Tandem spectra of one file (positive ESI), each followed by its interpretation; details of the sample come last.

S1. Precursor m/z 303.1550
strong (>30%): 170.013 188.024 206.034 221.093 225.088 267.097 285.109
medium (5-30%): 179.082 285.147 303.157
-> Best ion formula, uncertain: C13H23N2O6+. This ion alone may not settle the call. Observed at 218 s.

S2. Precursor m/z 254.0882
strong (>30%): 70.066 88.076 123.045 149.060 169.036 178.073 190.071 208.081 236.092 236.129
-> Small ions: 88.076 C4H10NO+. No confident formula. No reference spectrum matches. Observed at 218 s.

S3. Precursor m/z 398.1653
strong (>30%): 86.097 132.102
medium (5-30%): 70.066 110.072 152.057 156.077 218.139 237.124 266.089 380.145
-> Small ions: 156.077 C6H10N3O2+, 132.102 C6H14NO2+, 110.072 C5H8N3+, 86.097 C5H12N+, 70.066 C4H8N+. Possible markers: 86.097 (leucine or isoleucine immonium). No confident formula. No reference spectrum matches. Observed at 218 s.

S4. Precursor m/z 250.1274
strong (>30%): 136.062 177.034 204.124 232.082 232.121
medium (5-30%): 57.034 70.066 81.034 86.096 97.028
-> Mass differences fit CH2O2 to 204.124. Small ions: 86.096 C5H12N+, 81.034 C5H5O+, 70.066 C4H8N+, 57.034 C3H5O+. Possible markers: 70.066 (proline immonium). No confident formula. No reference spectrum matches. Observed at 217 s.

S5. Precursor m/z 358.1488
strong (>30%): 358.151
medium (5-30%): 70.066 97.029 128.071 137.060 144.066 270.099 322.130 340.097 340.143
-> Mass differences fit 2 H2O to 322.130. Small ions: 144.066 C6H10NO3+, 128.071 C6H10NO2+, 97.029 C5H5O2+, 70.066 C4H8N+. Possible markers: 70.066 (proline immonium). No confident formula. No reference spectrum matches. Observed at 217 s.

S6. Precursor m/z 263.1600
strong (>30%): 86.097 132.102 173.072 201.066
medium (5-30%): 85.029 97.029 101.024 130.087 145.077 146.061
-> Small ions: 145.077 C9H9N2+, 132.102 C6H14NO2+, 130.087 C6H12NO2+, 101.024 C4H5O3+, 86.097 C5H12N+, 85.029 C4H5O2+. Possible markers: 86.097 (leucine or isoleucine immonium). No confident formula. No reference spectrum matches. Observed at 218 s.

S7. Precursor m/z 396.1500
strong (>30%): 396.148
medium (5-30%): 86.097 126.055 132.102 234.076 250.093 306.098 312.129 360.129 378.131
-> Mass differences fit C6H10O4 to 250.093. Small ions: 132.102 C6H14NO2+, 126.055 C6H8NO2+, 86.097 C5H12N+. Possible markers: 86.097 (leucine or isoleucine immonium). No confident formula. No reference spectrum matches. Observed at 217 s.

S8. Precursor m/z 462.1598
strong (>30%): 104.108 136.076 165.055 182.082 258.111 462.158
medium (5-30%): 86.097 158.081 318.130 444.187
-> Small ions: 136.076 C8H10NO+, 104.108 C5H14NO+. Possible markers: 136.076 (tyrosine immonium), 104.108 (choline). No confident formula. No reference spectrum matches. Observed at 218 s.

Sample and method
Source given for the study: cereal vinegar sediment (food)
Instrument: Q Exactive HF-X
Material: cereal vinegar sediment
Extract: 80% methanol
Method: positive mode, HSS T3, Q Exactive HF-X
Study: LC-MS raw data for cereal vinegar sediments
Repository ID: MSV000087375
